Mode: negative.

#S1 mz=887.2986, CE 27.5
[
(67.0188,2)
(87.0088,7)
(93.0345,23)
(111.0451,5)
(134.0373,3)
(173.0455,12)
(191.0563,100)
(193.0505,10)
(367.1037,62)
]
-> Fragments with one fitting formula: 111.0451 C6H7O2-, 93.0345 C6H5O-, 87.0088 C3H3O3-. Possible markers: 93.0345 (phenolate).

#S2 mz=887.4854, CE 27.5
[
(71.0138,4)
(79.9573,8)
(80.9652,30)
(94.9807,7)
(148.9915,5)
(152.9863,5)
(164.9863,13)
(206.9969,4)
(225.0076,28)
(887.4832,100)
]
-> Fragments with one fitting formula: 71.0138 C3H3O2-.

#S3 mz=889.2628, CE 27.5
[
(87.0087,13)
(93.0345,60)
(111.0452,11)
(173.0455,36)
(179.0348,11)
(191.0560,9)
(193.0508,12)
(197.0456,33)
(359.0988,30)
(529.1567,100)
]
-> Fragments with one fitting formula: 111.0452 C6H7O2-, 93.0345 C6H5O-, 87.0087 C3H3O3-. Possible markers: 93.0345 (phenolate).

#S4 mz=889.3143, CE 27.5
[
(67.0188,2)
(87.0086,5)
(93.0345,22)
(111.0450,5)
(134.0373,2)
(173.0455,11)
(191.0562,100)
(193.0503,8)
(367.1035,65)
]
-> Fragments with one fitting formula: 111.0450 C6H7O2-, 93.0345 C6H5O-. Possible markers: 93.0345 (phenolate).

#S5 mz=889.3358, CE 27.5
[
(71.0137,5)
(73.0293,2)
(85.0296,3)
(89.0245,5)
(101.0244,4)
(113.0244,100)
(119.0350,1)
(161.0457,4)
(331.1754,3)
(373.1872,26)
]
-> Fragments with one fitting formula: 113.0244 C5H5O3-, 71.0137 C3H3O2-. Possible markers: 113.0244 (hexuronic acid or hexose fragment).

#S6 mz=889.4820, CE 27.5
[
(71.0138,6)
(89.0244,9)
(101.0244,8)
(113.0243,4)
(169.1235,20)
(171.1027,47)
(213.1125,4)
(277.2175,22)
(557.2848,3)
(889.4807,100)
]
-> Fragments with one fitting formula: 171.1027 C9H15O3-, 169.1235 C10H17O2-, 113.0243 C5H5O3-, 101.0244 C4H5O3-, 89.0244 C3H5O3-, 71.0138 C3H3O2-. Possible markers: 89.0244 (lactate).

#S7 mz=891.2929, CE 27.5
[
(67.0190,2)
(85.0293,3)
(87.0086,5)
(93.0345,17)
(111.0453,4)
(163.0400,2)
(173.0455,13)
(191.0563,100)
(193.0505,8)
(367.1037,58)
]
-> Fragments with one fitting formula: 93.0345 C6H5O-, 87.0086 C3H3O3-. Possible markers: 93.0345 (phenolate).

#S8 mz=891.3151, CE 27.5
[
(71.0138,21) [C3H3O2-]
(73.0294,3)
(89.0244,33) [C3H5O3-]
(101.0244,15) [C4H5O3-]
(113.0246,9) [C5H5O3-]
(119.0348,8) [C4H7O4-]
(131.0352,12) [C5H7O4-]
(149.0455,5) [C5H9O5-]
(191.0566,10) [C7H11O6-]
(461.1672,100) [C20H29O12-]
]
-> Best ion formula, uncertain: C39H55O23-.

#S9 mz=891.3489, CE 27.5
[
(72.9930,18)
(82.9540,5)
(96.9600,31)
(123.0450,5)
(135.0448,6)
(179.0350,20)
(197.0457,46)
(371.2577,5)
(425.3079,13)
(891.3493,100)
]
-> Fragments with one fitting formula: 123.0450 C7H7O2-, 72.9930 C2HO3-.

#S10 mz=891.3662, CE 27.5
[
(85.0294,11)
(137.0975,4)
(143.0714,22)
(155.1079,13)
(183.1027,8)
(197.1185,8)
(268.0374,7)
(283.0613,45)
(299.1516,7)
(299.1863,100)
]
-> Fragments with one fitting formula: 155.1079 C9H15O2-, 143.0714 C7H11O3-, 85.0294 C4H5O2-.

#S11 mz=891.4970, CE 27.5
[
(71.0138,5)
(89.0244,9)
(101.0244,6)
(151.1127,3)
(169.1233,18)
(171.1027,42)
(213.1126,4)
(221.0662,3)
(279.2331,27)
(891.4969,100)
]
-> Fragments with one fitting formula: 171.1027 C9H15O3-, 169.1233 C10H17O2-, 151.1127 C10H15O-, 101.0244 C4H5O3-, 89.0244 C3H5O3-, 71.0138 C3H3O2-. Possible markers: 89.0244 (lactate).

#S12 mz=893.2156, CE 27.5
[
(107.0137,2)
(121.0293,6) [C7H5O2-]
(136.0768,2)
(151.0037,32)
(178.9985,19)
(257.1298,34)
(273.0411,4) [C14H9O6-]
(301.0356,100) [C15H9O7-]
(301.1187,17)
]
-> Best ion formula, uncertain: C43H41O21-.

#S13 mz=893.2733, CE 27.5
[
(72.9930,35) [C2HO3-]
(123.0451,20) [C7H7O2-]
(135.0452,18) [C8H7O2-]
(151.0399,10) [C8H7O3-]
(161.0244,13) [C9H5O3-]
(175.0404,8) [C10H7O3-]
(179.0350,45) [C9H7O4-]
(197.0457,47) [C9H9O5-]
(731.2213,8) [C35H39O17- loss of C6H10O5]
(893.2730,100) [C41H49O22- precursor]
]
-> Best ion formula, uncertain: C41H49O22-.

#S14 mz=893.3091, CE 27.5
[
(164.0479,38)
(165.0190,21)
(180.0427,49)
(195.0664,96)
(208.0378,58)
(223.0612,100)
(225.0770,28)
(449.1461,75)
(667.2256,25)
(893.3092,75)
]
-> Unknown.

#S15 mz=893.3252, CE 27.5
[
(150.0322,20) [C8H6O3-•]
(165.0556,28) [C9H9O3-]
(175.0401,100) [C10H7O3-]
(175.0758,20) [C11H11O2-]
(193.0504,37) [C10H9O4-]
(329.1401,46) [C19H21O5-]
(337.0919,21) [C16H17O8-]
(667.2413,34) [C35H39O13-]
(697.2512,93) [C36H41O14- loss of C10H12O4]
(863.3116,23) [C45H51O17- loss of CH2O]
]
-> Ion C46H53O18-, likely [M-H]- of C46H54O18; structure open.

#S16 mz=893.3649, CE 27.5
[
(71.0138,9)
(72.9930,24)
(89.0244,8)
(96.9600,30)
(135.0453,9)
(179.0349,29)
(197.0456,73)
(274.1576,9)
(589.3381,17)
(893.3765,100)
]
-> Fragments with one fitting formula: 89.0244 C3H5O3-, 72.9930 C2HO3-, 71.0138 C3H3O2-.

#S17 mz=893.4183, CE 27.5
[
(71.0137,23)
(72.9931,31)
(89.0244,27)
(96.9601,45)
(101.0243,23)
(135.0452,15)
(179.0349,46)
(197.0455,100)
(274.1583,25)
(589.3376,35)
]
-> Fragments with one fitting formula: 101.0243 C4H5O3-, 89.0244 C3H5O3-, 72.9931 C2HO3-, 71.0137 C3H3O2-. Possible markers: 89.0244 (lactate).

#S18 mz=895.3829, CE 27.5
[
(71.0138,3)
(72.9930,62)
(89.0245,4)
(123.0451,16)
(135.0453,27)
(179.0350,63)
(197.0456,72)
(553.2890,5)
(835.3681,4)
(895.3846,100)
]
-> Fragments with one fitting formula: 123.0451 C7H7O2-, 89.0245 C3H5O3-, 72.9930 C2HO3-.

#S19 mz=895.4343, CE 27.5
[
(71.0138,13) [C3H3O2-]
(89.0244,15) [C3H5O3-]
(101.0243,16) [C4H5O3-]
(258.1631,13) [C17H22O2-•]
(341.2493,11) [C23H33O2-]
(522.2836,32) [C28H42O9-•]
(590.3469,9) [C33H50O9-•]
(591.3550,22) [C33H51O9-]
(753.4090,12) [C39H61O14- loss of C6H6O4]
(895.4351,100) [C45H67O18- precursor]
]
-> Best ion formula, uncertain: C45H67O18-.

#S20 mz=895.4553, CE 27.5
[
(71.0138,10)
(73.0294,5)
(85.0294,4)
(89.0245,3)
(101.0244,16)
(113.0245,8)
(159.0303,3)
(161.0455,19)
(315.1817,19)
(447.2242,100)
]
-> Possibly a dimer of the ion at 447.2242. Fragments with one fitting formula: 113.0245 C5H5O3-, 101.0244 C4H5O3-, 73.0294 C3H5O2-, 71.0138 C3H3O2-.

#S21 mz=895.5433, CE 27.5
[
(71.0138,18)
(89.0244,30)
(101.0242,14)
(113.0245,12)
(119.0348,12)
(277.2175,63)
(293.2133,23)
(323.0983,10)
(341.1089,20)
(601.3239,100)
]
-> Fragments with one fitting formula: 113.0245 C5H5O3-, 101.0242 C4H5O3-, 89.0244 C3H5O3-, 71.0138 C3H3O2-. Possible markers: 89.0244 (lactate).

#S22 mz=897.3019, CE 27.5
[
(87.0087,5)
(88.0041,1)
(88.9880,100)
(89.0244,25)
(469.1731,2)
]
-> Fragments with one fitting formula: 89.0244 C3H5O3-, 87.0087 C3H3O3-. Possible markers: 89.0244 (lactate).

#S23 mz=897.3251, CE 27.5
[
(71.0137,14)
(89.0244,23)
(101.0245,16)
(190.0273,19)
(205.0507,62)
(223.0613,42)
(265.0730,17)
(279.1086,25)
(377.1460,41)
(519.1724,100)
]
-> Fragments with one fitting formula: 101.0245 C4H5O3-, 89.0244 C3H5O3-, 71.0137 C3H3O2-. Possible markers: 89.0244 (lactate).

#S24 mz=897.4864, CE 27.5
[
(71.0136,5) [C3H3O2-]
(89.0243,6) [C3H5O3-]
(101.0241,5) [C4H5O3-]
(113.0243,4) [C5H5O3-]
(177.1285,8) [C12H17O-]
(195.1393,29) [C12H19O2-]
(221.0662,2) [C8H13O7-]
(277.1900,2)
(277.2175,34) [C18H29O2-]
(897.4855,100) [C46H73O17- precursor]
]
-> Best ion formula, uncertain: C46H73O17-.

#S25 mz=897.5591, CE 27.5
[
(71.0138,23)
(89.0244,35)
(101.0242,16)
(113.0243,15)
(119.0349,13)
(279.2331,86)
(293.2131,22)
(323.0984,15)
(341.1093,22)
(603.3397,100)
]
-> Fragments with one fitting formula: 113.0243 C5H5O3-, 101.0242 C4H5O3-, 89.0244 C3H5O3-, 71.0138 C3H3O2-. Possible markers: 89.0244 (lactate).

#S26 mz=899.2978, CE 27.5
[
(149.0241,3)
(151.0398,3)
(163.0400,2)
(164.0483,14) [C9H8O3-•]
(175.0033,7)
(190.0273,60) [C10H6O4-•]
(205.0506,79) [C11H9O4-]
(223.0611,13) [C11H11O5-]
(751.2598,10) [C39H43O15- loss of C5H8O5]
(811.2825,100) [C41H47O17- loss of C3H4O3]
]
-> Best ion formula, uncertain: C44H51O20-.

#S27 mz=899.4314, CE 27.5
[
(102.0559,9) [C4H8NO2-]
(128.0353,28) [C5H6NO3-]
(130.0873,5) [C6H12NO2-]
(146.0459,12) [C5H8NO4-]
(154.0511,4) [C7H8NO3-]
(171.0771,7) [C7H11N2O3-]
(241.1312,9) [C10H17N4O3-]
(285.1201,5)
(385.2468,7)
(899.4317,100) [C46H59N8O11- precursor]
]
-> Best ion formula, uncertain: C46H59N8O11-.

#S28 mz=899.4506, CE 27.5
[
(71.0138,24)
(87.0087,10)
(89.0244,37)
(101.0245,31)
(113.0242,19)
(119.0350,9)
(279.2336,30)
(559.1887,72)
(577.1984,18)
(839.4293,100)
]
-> Precursor loses C2H4O2 to 839.4293. Fragments with one fitting formula: 113.0242 C5H5O3-, 101.0245 C4H5O3-, 89.0244 C3H5O3-, 87.0087 C3H3O3-, 71.0138 C3H3O2-. Possible markers: 113.0242 (hexuronic acid or hexose fragment), 89.0244 (lactate).

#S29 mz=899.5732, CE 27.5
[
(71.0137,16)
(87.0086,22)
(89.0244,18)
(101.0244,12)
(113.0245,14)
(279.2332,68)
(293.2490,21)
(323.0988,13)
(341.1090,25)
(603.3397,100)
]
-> Fragments with one fitting formula: 113.0245 C5H5O3-, 101.0244 C4H5O3-, 89.0244 C3H5O3-, 87.0086 C3H3O3-, 71.0137 C3H3O2-. Possible markers: 89.0244 (lactate).

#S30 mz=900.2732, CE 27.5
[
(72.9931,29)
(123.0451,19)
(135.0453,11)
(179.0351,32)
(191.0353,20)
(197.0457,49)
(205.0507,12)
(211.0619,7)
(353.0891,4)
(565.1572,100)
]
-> Fragments with one fitting formula: 123.0451 C7H7O2-, 72.9931 C2HO3-.

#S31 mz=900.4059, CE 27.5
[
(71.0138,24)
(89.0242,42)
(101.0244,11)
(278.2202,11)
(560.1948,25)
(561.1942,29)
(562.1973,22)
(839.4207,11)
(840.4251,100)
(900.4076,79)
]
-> Fragments with one fitting formula: 101.0244 C4H5O3-, 89.0242 C3H5O3-, 71.0138 C3H3O2-. Possible markers: 89.0242 (lactate).

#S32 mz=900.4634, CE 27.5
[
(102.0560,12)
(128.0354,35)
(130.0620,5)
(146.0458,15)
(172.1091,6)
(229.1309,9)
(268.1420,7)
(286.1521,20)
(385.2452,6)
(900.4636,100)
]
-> Fragments with one fitting formula: 172.1091 C7H14N3O2-, 128.0354 C5H6NO3-, 102.0560 C4H8NO2-.

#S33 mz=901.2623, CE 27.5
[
(161.0245,2)
(191.0563,100) [C7H11O6-]
(353.0881,28) [C16H17O9-]
]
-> Best ion formula, uncertain: C39H49O24-.

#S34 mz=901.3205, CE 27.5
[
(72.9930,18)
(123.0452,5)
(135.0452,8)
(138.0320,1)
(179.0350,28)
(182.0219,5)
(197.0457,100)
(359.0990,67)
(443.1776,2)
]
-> Fragments with one fitting formula: 123.0452 C7H7O2-, 72.9930 C2HO3-.

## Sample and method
Source given for the study: Coptis chinensis
Acquired on: Q Exactive
Data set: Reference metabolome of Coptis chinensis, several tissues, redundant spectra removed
